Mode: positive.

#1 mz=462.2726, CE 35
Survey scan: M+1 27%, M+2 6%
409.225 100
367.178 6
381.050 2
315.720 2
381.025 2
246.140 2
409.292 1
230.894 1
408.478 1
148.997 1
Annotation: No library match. Candidate ion formulas, none certain: C23H41KN3O4+ (score 0.12, explains 64%). Observed at 42.0 min.

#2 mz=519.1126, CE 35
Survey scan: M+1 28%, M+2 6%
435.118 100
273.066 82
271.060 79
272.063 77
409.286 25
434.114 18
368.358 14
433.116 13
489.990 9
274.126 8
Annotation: The ion is C24H23O13+. Much of the strong signal is not assigned to this ion. Observed at 50.8 min.

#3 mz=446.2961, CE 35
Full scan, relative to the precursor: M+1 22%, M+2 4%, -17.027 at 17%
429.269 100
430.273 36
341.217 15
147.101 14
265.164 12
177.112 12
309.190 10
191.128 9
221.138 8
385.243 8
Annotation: Best ion formula, uncertain: C19H44NO10+. Another ion of the same compound would help confirm this. Confidence 0.74. Observed at 44.0 min.
Annotated peaks: 147.101 C7H15O3+; 177.112 C8H17O4+; 191.128 C9H19O4+; 221.138 C10H21O5+; 341.217 C15H33O8+; 385.243 C17H37O9+; 429.269 C19H41O10+

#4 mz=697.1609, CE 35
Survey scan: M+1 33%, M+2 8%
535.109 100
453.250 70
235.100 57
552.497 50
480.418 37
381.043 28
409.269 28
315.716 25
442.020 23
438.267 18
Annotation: Best ion formula, uncertain: C30H33O19+. This scan alone may not settle the call. Much of the strong signal is not assigned to this ion. Observed at 39.8 min.

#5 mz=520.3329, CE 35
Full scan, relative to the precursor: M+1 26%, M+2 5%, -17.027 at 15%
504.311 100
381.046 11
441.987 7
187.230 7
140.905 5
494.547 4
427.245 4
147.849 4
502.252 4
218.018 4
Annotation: The ion is C22H50NO12+. This scan alone may not settle the call. Observed at 41.7 min.

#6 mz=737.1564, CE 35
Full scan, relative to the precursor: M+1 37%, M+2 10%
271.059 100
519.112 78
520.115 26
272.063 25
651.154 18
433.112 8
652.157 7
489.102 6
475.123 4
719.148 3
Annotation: Best ion formula, uncertain: C32H33O20+. Confidence 0.77. Observed at 49.8 min.
Annotated peaks: 271.059 C15H11O5+; 433.112 C21H21O10+; 475.123 C23H23O11+; 489.102 C23H21O12+; 519.112 C24H23O13+; 651.154 C29H31O17+

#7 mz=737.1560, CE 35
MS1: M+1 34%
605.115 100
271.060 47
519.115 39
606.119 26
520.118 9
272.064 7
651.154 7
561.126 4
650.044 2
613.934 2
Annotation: Best ion formula, uncertain: C32H33O20+. Confidence 0.62. Observed at 51.0 min.
Annotated peaks: 271.060 C15H11O5+; 519.115 C24H23O13+; 561.126 C26H25O14+; 605.115 C27H25O16+; 651.154 C29H31O17+

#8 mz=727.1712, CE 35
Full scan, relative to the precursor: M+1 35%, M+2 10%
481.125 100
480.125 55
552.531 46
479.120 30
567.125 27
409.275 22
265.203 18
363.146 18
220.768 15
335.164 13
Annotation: The ion is C31H35O20+. This scan alone may not settle the call. Observed at 39.1 min.

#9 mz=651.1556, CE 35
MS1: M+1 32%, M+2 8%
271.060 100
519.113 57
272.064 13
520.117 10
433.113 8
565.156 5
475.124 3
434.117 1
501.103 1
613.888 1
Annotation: Likely formula C29H30O17 ([M+H]+, ion C29H31O17+). Confidence 0.83. Observed at 52.0 min.
Annotated peaks: 271.060 C15H11O5+; 433.113 C21H21O10+; 519.113 C24H23O13+; 565.156 C26H29O14+

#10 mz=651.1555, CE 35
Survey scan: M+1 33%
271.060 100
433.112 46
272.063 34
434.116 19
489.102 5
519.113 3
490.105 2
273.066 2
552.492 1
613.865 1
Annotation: Best ion formula, uncertain: C29H31O17+. Confidence 0.79. Observed at 47.5 min.
Possible structures for C29H30O17 [M+H]+ (probability): Apigenin 7-O-(6''-malonyl-apiosyl-glucoside), O=C(O)CC(=O)OCC1OC(OCC2OC(Oc3cc(O)c4c(=O)cc(-c5ccc(O)cc5)oc4c3)C(O)C(O)C2O)C(O)C1O (0.30); other (0.70)
Annotated peaks: 271.060 C15H11O5+; 433.112 C21H21O10+; 489.102 C23H21O12+

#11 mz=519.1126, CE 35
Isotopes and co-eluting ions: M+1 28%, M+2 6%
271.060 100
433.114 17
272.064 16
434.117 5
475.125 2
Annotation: Tentatively O=C(O)CC(=O)OCC1OC(Oc2cc(O)c3c(=O)cc(-c4ccc(O)cc4)oc3c2)C(O)C(O)C1O or a related isomer (C24H22O13, [M+H]+). Confidence 0.57. Observed at 50.6 min.
Annotated peaks: 271.060 C15H11O5+; 433.114 C21H21O10+

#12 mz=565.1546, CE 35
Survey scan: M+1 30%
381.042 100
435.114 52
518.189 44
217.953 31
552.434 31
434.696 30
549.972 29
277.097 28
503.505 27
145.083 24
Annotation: The ion is C26H29O14+. This scan alone may not settle the call. Much of the strong signal is not assigned to this ion. Observed at 46.2 min.

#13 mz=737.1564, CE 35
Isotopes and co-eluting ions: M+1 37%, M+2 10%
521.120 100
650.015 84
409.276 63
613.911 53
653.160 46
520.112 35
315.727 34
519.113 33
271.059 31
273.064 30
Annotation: Best ion formula, uncertain: C32H33O20+. This scan alone may not settle the call. Much of the strong signal is not assigned to this ion. Observed at 49.9 min.

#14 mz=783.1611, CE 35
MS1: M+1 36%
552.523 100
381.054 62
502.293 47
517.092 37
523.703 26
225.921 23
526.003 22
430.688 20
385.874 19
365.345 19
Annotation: Best ion formula, uncertain: C33H35O22+. This scan alone may not settle the call. Much of the strong signal is not assigned to this ion. Observed at 40.9 min.

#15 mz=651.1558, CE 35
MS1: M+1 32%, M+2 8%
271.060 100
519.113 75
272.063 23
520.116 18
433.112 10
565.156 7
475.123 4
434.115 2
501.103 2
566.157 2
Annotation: Likely formula C29H30O17 ([M+H]+, ion C29H31O17+). Confidence 0.83. Observed at 51.2 min.
Annotated peaks: 271.060 C15H11O5+; 433.112 C21H21O10+; 475.123 C23H23O11+; 519.113 C24H23O13+; 565.156 C26H29O14+

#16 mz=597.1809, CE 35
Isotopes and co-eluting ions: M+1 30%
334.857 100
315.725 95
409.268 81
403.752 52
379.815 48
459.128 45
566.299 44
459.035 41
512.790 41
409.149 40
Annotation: Best ion formula, uncertain: C27H33O15+. Much of the strong signal is not assigned to this ion. Observed at 36.3 min.

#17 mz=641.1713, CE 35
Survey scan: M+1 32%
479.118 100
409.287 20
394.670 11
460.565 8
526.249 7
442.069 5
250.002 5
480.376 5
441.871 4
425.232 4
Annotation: Likely formula C28H33O17 ([M]+, ion C28H33O17+). Confidence 0.74. Observed at 37.3 min.
Possible structures for C28H33O17 [M]+ (probability): Petunidin 3,5-O-diglucoside, COc1cc(-c2[o+]c3cc(O)cc(OC4OC(CO)C(O)C(O)C4O)c3cc2OC2OC(CO)C(O)C(O)C2O)cc(O)c1O (0.38); COc1cc(-c2[o+]c3cc(OC4OC(CO)C(O)C(O)C4O)cc(O)c3cc2OC2OC(CO)C(O)C(O)C2O)cc(O)c1O (0.05); other (0.57)
Annotated peaks: 479.118 C22H23O12+

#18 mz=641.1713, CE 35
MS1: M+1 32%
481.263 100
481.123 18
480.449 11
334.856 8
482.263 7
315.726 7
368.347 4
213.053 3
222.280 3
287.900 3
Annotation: Best ion formula, uncertain: C28H33O17+. This scan alone may not settle the call. Much of the strong signal is not assigned to this ion. Observed at 37.5 min.

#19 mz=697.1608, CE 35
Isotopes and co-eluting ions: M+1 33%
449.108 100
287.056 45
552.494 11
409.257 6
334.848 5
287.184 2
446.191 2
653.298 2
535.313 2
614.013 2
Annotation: Likely formula C30H32O19 ([M+H]+, ion C30H33O19+). Confidence 0.77. Observed at 38.1 min.
Possible structures for C30H32O19 [M+H]+ (probability): Kaempferol 3-(6''-malonylglucoside)-7-glucoside, O=C(O)CC(=O)OCC1OC(Oc2c(-c3ccc(O)cc3)oc3cc(OC4OC(CO)C(O)C(O)C4O)cc(O)c3c2=O)C(O)C(O)C1O (0.18); other (0.82)
Annotated peaks: 287.056 C15H11O6+; 449.108 C21H21O11+

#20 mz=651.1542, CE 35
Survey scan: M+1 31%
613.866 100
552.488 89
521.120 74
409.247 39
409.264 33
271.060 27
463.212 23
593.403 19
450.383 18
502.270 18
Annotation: The ion is C29H31O17+. This scan alone may not settle the call. Much of the strong signal is not assigned to this ion. Observed at 48.4 min.

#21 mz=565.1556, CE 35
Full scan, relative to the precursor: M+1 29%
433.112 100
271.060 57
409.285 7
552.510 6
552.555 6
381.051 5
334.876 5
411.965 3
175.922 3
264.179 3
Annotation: The ion is C26H29O14+. This scan alone may not settle the call. Confidence 0.97. Observed at 46.8 min.
Annotated peaks: 271.060 C15H11O5+; 433.112 C21H21O10+

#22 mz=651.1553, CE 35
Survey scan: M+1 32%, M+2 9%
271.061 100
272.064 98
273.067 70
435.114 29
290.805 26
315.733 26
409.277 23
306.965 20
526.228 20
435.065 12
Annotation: The ion is C29H31O17+. This scan alone may not settle the call. Observed at 47.8 min.

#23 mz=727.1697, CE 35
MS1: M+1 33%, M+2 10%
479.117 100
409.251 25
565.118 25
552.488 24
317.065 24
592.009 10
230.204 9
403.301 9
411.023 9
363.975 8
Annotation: Best ion formula, uncertain: C31H35O20+. Confidence 0.54. Observed at 38.8 min.
Annotated peaks: 317.065 C16H13O7+; 479.117 C22H23O12+; 565.118 C25H25O15+

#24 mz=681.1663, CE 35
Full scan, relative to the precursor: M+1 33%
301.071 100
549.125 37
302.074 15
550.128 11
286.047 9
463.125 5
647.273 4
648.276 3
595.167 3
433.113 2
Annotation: Likely formula C30H32O18 ([M+H]+, ion C30H33O18+). Confidence 0.79. Observed at 49.6 min.
Annotated peaks: 301.071 C16H13O6+; 463.125 C22H23O11+; 549.125 C25H25O14+

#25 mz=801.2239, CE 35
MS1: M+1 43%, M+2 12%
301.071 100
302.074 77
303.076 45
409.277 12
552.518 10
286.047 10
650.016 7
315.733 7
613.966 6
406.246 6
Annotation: Best ion formula, uncertain: C38H41O19+. Observed at 39.3 min.

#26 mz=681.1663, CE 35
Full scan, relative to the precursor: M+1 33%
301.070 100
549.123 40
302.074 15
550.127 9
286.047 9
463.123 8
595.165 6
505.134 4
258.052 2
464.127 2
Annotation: Likely formula C30H32O18 ([M+H]+, ion C30H33O18+). Confidence 0.79. Observed at 48.9 min.
Annotated peaks: 301.070 C16H13O6+; 463.123 C22H23O11+; 505.134 C24H25O12+; 549.123 C25H25O14+; 595.165 C27H31O15+

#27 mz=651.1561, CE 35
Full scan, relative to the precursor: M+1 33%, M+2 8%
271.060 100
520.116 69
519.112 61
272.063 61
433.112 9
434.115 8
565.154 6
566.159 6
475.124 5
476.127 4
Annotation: Likely formula C29H30O17 ([M+H]+, ion C29H31O17+). Confidence 0.83. Observed at 49.7 min.
Annotated peaks: 271.060 C15H11O5+; 433.112 C21H21O10+; 475.124 C23H23O11+; 519.112 C24H23O13+; 565.154 C26H29O14+

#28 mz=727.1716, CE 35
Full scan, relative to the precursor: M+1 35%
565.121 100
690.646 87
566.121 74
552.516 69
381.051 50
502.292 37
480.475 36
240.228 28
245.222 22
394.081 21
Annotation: Best ion formula, uncertain: C31H35O20+. This scan alone may not settle the call. Much of the strong signal is not assigned to this ion. Observed at 40.5 min.

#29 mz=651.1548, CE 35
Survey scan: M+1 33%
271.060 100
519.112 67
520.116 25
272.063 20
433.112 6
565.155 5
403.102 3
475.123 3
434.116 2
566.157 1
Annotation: Likely formula C29H30O17 ([M+H]+, ion C29H31O17+). Confidence 0.83. Observed at 48.2 min.
Annotated peaks: 271.060 C15H11O5+; 433.112 C21H21O10+; 519.112 C24H23O13+; 565.155 C26H29O14+

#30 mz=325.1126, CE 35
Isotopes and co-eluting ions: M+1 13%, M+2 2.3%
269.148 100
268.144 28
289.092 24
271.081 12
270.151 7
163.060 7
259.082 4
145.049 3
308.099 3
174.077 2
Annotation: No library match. No confident formula. Precursor loses 2 H2O to 289.092, 3 H2O to 271.081. Observed at 13.5 min.

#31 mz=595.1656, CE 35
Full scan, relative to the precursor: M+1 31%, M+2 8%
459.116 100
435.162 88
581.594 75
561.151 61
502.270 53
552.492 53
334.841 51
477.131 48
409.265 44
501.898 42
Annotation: Best ion formula, uncertain: C27H31O15+. This scan alone may not settle the call. Much of the strong signal is not assigned to this ion. Observed at 37.8 min.

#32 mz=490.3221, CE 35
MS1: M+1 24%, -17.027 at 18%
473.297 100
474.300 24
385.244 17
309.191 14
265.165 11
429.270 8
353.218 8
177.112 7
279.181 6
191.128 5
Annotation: Best ion formula, uncertain: C21H48NO11+. Another ion of the same compound would help confirm this. Confidence 0.63. Observed at 45.2 min.
Annotated peaks: 177.112 C8H17O4+; 191.128 C9H19O4+; 265.165 C12H25O6+; 385.244 C17H37O9+; 429.270 C19H41O10+; 473.297 C21H45O11+

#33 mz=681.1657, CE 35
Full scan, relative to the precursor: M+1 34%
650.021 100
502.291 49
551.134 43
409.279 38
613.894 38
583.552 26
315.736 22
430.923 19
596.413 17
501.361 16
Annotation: The ion is C30H33O18+. This scan alone may not settle the call. Much of the strong signal is not assigned to this ion. Observed at 49.1 min.

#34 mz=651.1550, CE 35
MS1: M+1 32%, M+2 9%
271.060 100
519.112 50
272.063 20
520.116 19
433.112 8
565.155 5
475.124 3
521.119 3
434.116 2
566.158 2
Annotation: Likely formula C29H30O17 ([M+H]+, ion C29H31O17+). Confidence 0.83. Observed at 48.9 min.
Annotated peaks: 271.060 C15H11O5+; 433.112 C21H21O10+; 519.112 C24H23O13+; 565.155 C26H29O14+

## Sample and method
Listed for the study as a whole: Petroselinum crispum, blank sample
Acquired on: LTQ-FT (Thermo Fisher Scientific)
Sample: cultivar: Paramount; tissue: shoot; organism: Petroselinum crispum
Dataset: LC-MS analysis of parsley
Repository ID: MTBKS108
